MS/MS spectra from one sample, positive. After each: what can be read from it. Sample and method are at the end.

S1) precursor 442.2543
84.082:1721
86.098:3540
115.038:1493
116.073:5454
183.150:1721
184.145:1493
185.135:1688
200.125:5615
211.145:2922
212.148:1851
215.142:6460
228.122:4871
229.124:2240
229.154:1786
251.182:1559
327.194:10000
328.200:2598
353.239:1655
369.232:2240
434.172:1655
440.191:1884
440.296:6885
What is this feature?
Ion formula C21H36N3O7+; adduct and structure open. This scan alone may not settle the call. Retention time: 3.5 min.

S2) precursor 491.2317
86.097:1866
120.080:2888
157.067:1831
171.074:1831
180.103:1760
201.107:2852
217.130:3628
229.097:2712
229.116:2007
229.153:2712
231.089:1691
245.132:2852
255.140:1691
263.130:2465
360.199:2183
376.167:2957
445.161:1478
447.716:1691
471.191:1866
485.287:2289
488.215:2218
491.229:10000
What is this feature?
Tentative composition C24H35N4O5S+. Estimated probability 0.78. Retention time: 3.5 min.
Peak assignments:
- 86.097: C5H12N+
- 120.080: C8H10N+
- 157.067: C8H13OS+
- 217.130: C8H17N4O3+
- 229.153: C11H21N2O3+
- 255.140: C14H23O2S+
- 360.199: C21H30NO2S+
- 491.229: C24H35N4O5S+ (precursor)

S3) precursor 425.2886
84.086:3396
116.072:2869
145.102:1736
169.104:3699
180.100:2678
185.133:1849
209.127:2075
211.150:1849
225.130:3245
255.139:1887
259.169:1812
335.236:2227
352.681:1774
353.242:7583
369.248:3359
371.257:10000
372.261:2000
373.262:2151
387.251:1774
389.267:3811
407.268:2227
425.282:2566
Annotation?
Tentative composition C24H41O6+. Some main peaks are unassigned, so the spectrum may be mixed. Retention time: 3.6 min.

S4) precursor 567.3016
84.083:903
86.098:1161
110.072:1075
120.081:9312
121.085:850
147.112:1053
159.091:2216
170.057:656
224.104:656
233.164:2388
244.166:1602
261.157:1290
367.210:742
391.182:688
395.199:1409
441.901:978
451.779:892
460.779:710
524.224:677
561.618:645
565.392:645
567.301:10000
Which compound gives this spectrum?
Tentative composition C27H43N4O9+. Estimated probability 0.59. Retention time: 3.6 min.
Peak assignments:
- 110.072: C5H8N3+
- 120.081: C8H10N+
- 147.112: C6H15N2O2+
- 159.091: C10H11N2+
- 233.164: C14H21N2O+
- 244.166: C11H22N3O3+
- 367.210: C20H31O6+
- 391.182: C15H27N4O8+
- 567.301: C27H43N4O9+ (precursor)

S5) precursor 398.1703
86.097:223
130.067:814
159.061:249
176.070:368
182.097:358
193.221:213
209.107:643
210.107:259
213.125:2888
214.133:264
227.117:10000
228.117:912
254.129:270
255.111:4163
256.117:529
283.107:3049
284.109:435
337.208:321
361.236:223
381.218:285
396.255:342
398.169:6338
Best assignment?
C21H24N3O5+; most likely C21H23N3O5 as [M+H]+. No structure assigned. Estimated probability 0.82. Retention time: 3.6 min.
Candidates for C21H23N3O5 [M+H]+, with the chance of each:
- O=C(Cc1c[nH]c2ccccc12)C(=O)N1CCCC1C(=O)N1CCCC1C(=O)O (in silico) (21%)
- not listed (79%)
Peak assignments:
- 209.107: C14H13N2+
- 213.125: C10H17N2O3+
- 227.117: C14H15N2O+
- 255.111: C12H17NO5+•
- 283.107: C16H15N2O3+
- 398.169: C21H24N3O5+ (precursor)

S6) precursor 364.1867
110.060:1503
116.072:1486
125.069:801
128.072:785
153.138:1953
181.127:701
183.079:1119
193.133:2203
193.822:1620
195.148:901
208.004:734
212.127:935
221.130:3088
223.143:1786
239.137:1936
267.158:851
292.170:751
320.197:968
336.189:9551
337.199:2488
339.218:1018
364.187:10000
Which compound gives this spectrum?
Tentative composition C18H26N3O5+. This scan alone may not settle the call. Estimated probability 0.89. Retention time: 3.6 min.
Peak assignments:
- 110.060: C6H8NO+
- 153.138: C9H17N2+
- 183.079: C13H11O+
- 193.133: C11H17N2O+
- 195.148: C11H19N2O+
- 212.127: C11H18NO3+
- 221.130: C12H17N2O2+
- 223.143: C12H19N2O2+
- 320.197: C17H26N3O3+ (loss of CO2)
- 336.189: C17H26N3O4+ (loss of CO)
- 364.187: C18H26N3O5+ (precursor)

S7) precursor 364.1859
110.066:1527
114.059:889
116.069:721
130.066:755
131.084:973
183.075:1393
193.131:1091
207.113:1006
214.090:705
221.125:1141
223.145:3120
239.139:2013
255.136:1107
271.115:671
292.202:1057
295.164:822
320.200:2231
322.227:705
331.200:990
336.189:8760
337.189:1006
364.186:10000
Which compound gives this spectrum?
Ion formula C18H26N3O5+; adduct and structure open. This scan alone may not settle the call. Retention time: 3.6 min.

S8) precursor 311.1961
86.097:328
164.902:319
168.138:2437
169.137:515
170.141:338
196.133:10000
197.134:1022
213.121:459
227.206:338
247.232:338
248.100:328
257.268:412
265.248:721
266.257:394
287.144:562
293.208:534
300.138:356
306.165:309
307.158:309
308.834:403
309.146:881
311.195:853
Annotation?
C16H27N2O4+; most likely C16H26N2O4 as [M+H]+. No structure assigned. This scan alone may not settle the call. Estimated probability 0.76. Retention time: 3.7 min.
Peak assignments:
- 168.138: C10H18NO+
- 196.133: C11H18NO2+
- 311.195: C16H27N2O4+ (precursor)

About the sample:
Sample origin: Mus musculus
Acquired on: maXis
Run details: antibiotics: none; extract: ethanol-water (9:1); material: feces; health: Colon, NASH, obese; strain: C57Bl/6; time: 11 months; treatment: high-fat diet; method: reverse phase C18, ESI positive, maXis Impact HD
Project: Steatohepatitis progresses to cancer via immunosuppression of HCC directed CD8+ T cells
